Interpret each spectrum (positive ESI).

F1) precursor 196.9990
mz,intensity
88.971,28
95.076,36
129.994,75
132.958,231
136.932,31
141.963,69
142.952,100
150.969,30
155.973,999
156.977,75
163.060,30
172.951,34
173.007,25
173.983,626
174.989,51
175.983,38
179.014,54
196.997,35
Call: Reads as inorganic or metal-containing ion. It comes off at 34 s.

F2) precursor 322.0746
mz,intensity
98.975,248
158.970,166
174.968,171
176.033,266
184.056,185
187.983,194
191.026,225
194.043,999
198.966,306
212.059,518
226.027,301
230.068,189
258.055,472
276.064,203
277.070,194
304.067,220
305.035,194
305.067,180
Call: Ion formula probably C11H16NO10+. A better scan would help confirm this. Much of the strong signal is not assigned to this ion. It comes off at 36 s.

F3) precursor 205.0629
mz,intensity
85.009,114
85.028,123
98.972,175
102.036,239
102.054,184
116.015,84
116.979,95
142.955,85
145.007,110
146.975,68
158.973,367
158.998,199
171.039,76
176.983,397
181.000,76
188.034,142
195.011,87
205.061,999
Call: Not annotated. It comes off at 37 s.

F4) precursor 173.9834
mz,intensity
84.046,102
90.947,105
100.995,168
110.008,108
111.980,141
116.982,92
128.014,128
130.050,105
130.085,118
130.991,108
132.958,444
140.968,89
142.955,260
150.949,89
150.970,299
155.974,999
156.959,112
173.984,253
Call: Reads as inorganic or metal-containing ion. A better scan would help confirm this. It comes off at 41 s.

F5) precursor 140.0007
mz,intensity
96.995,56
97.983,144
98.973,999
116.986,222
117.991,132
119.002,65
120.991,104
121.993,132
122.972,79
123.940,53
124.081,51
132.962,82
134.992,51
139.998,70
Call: Reads as inorganic or metal-containing ion. It comes off at 42 s.

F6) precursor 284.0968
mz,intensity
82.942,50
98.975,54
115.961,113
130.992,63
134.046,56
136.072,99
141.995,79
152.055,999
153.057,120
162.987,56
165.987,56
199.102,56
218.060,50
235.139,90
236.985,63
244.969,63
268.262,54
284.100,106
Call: C10H14N5O5+; most likely C10H13N5O5 as [M+H]+. No structure assigned. Class: Purine nucleosides. A better scan would help confirm this. It comes off at 50 s.
Peak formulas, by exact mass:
134.046: C5H4N5+
152.055: C4H10NO5+
284.100: precursor
Candidates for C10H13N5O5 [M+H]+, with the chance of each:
0.11 Guanosine, Nc1nc2c(ncn2C2OC(CO)C(O)C2O)c(=O)[nH]1
0.04 Crotonoside, Nc1nc(O)nc2c1ncn2C1OC(CO)C(O)C1O
0.85 other

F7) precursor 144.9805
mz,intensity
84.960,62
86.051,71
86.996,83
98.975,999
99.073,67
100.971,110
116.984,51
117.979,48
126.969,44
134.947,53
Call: Probably not a sample metabolite as such: calcium adduct ion, CaC3H5O4+. It comes off at 52 s.

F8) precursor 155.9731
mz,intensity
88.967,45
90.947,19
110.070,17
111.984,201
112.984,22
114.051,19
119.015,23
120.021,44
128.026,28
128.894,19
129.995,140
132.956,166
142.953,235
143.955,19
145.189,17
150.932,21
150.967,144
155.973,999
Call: Reads as inorganic or metal-containing ion. It comes off at 53 s.

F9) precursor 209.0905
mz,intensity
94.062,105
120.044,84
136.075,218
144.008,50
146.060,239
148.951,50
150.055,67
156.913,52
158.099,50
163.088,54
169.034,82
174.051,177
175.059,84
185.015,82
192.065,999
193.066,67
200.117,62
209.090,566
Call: Composition C10H13N2O3+; not identified further. A better scan would help confirm this. It comes off at 54 s.
Peak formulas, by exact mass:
120.044: C7H6NO+ (loss of C3H7NO2)
136.075: C8H10NO+ (loss of C2H3NO2)
146.060: C9H8NO+ (loss of CH5NO2)
150.055: C8H8NO2+ (loss of C2H5NO)
192.065: C10H10NO3+ (loss of NH3)
209.090: precursor

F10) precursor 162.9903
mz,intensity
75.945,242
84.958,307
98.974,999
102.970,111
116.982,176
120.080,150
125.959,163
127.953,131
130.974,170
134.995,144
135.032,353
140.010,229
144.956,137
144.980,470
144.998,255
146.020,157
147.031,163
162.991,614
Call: Reads as inorganic or metal-containing ion. It comes off at 57 s.

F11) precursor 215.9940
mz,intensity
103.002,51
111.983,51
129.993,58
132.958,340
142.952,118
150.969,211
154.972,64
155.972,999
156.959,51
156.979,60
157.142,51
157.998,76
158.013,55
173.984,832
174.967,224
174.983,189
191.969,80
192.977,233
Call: Reads as inorganic or metal-containing ion. It comes off at 61 s.

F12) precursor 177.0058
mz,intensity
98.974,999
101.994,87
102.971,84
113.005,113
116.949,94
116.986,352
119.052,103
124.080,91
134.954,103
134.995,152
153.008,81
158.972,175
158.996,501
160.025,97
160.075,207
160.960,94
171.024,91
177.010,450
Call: Reads as inorganic or metal-containing ion. It comes off at 64 s.

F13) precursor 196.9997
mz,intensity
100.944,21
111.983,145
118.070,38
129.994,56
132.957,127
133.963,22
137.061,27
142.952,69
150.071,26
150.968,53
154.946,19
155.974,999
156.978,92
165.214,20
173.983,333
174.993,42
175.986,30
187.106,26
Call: Reads as inorganic or metal-containing ion. It comes off at 67 s.

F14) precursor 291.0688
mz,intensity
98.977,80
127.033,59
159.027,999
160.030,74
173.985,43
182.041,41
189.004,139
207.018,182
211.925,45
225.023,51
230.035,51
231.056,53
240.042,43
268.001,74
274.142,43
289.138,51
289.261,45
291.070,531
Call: Tentatively Inosine, O=c1nc[nH]c2c1ncn2C1OC(CO)C(O)C1O (C10H12N4O5, [M+Na]+). Class: Purine nucleosides. A better scan would help confirm this. It comes off at 68 s.
Peak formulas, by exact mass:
159.027: C5H4N4NaO+
182.041: C6H9NNaO4+
291.070: precursor
Candidates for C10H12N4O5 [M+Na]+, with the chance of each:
0.69 Inosine, O=c1nc[nH]c2c1ncn2C1OC(CO)C(O)C1O
0.04 Allopurinol riboside, OCC1OC(n2ncc3c(O)ncnc32)C(O)C1O
0.27 other

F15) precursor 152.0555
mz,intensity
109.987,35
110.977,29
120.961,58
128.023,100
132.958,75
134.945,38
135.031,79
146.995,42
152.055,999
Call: Ion formula probably C5H6N5O+. A better scan would help confirm this. It comes off at 70 s.

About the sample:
Species: Mus musculus
MS platform: maXis
Sample metadata: health: autism spectrum disorder model
Project: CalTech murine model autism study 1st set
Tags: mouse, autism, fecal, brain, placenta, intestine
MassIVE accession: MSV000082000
